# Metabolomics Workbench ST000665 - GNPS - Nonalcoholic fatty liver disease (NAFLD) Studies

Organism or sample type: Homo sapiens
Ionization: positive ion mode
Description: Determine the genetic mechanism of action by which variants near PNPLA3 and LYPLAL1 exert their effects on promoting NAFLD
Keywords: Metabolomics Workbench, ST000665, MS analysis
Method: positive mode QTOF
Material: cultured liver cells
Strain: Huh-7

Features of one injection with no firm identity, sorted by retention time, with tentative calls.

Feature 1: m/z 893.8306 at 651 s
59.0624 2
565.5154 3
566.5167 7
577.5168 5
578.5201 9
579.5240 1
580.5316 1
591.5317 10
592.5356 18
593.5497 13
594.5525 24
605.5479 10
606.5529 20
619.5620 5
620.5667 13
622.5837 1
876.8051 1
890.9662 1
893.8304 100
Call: Tentative composition C56H110NO6+. The selected precursor is its M+1 isotope peak.

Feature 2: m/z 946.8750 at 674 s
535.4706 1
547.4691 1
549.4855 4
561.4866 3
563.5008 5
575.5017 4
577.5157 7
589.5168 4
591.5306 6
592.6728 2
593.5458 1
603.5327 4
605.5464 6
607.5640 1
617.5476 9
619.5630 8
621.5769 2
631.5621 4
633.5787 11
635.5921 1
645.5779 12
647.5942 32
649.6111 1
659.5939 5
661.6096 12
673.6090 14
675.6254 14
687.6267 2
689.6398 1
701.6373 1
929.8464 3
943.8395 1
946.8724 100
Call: Tentative composition C60H114NO6+. The selected precursor is its M+2 isotope peak.

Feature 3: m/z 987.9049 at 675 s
59.0631 1
575.5002 1
576.5032 1
577.5177 2
578.5214 3
603.5285 6 C34H71N2O6+
604.5353 10
606.5482 1
631.5632 2 C36H75N2O6+
632.5663 3
634.5824 1
659.5926 2 C38H79N2O6+
660.5974 4 C42H78NO4+
662.6106 1
663.6167 1
664.6237 1
685.6058 1
686.6093 1 C44H80NO4+
687.6250 11 C40H83N2O6+
688.6282 25 C44H82NO4+
713.6375 2 C42H85N2O6+
714.6412 4 C46H84NO4+
716.6584 1 C46H86NO4+
970.8793 4 C62H116NO6+ (loss of NH3)
984.7299 1
987.9053 100 C62H119N2O6+ (precursor)
Call: Tentative composition C62H119N2O6+. This ion alone may not settle the call.

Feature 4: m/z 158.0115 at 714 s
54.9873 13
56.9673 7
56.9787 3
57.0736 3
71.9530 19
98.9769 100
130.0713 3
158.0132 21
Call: Reads as inorganic or metal-containing ion.

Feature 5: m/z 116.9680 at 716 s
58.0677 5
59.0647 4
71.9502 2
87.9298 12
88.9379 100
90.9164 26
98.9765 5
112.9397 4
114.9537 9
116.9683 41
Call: Reads as inorganic or metal-containing ion.

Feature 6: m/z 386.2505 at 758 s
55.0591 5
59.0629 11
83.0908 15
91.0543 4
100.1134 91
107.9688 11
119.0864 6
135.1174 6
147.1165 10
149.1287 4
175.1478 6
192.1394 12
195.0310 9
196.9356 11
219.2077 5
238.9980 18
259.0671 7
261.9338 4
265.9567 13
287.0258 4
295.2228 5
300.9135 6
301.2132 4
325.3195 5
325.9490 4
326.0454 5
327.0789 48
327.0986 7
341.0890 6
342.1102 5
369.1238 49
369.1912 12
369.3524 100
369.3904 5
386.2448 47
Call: Low-mass fragments fit 147.1165 C11H15+, 135.1174 C10H15+, 119.0864 C9H11+.

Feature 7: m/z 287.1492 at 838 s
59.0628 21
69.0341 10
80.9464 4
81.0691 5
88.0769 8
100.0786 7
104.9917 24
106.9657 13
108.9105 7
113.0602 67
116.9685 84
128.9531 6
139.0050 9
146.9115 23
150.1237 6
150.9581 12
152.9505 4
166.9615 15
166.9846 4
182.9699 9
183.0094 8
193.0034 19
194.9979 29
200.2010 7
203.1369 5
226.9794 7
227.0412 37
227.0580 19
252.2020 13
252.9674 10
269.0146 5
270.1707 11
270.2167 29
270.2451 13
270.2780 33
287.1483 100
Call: Tentative composition C14H23O6+. The call may need more than this one scan.

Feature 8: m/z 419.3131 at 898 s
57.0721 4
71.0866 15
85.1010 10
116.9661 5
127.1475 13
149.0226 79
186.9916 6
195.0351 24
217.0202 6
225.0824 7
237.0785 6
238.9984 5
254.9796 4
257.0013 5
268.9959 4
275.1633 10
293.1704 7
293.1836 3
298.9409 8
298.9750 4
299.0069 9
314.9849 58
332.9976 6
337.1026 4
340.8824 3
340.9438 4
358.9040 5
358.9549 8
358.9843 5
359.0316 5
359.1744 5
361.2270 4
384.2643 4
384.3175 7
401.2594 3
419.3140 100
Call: Low-mass fragments fit 127.1475 C9H19+, 85.1010 C6H13+, 71.0866 C5H11+.

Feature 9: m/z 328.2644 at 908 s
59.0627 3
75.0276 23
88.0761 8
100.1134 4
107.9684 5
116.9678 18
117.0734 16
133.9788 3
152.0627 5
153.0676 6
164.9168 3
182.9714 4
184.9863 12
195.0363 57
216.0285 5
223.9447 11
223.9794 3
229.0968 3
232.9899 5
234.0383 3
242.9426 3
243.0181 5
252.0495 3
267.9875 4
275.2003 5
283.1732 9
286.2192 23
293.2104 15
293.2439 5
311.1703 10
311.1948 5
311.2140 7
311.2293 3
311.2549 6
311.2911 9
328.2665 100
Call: Mass differences fit C3H6 to 286.2192. Low-mass fragments fit 88.0761 C4H10NO+.

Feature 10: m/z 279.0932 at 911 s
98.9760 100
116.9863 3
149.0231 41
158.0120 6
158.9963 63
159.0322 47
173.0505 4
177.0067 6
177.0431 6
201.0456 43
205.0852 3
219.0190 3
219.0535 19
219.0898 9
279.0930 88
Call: Ion formula C18H16OP+; adduct and structure open. Much of the strong signal is not assigned to this ion.

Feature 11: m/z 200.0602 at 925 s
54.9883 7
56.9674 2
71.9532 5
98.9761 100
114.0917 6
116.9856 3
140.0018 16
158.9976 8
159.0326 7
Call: Likely calcium adduct ion: CaC7H14NO3+.

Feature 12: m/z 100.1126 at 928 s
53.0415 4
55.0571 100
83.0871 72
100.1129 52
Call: Ion formula C6H14N+; adduct and structure open.

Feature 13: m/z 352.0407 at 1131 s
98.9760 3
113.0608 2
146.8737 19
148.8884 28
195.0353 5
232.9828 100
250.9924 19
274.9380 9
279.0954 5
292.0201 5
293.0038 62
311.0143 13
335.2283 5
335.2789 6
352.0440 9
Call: Candidate ion formulas, none certain: C16H15ClNO4S+ (54% of fragment height).

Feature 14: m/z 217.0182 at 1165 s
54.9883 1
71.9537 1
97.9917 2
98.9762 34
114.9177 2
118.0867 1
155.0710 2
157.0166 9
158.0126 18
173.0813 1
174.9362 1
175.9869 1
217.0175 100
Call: Likely iron adduct ion: FeC10H11NO+.

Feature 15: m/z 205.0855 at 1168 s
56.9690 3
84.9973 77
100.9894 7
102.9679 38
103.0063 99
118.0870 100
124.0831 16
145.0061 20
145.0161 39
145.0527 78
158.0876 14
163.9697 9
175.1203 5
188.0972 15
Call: Likely calcium adduct ion: CaC6H17N2O3+.
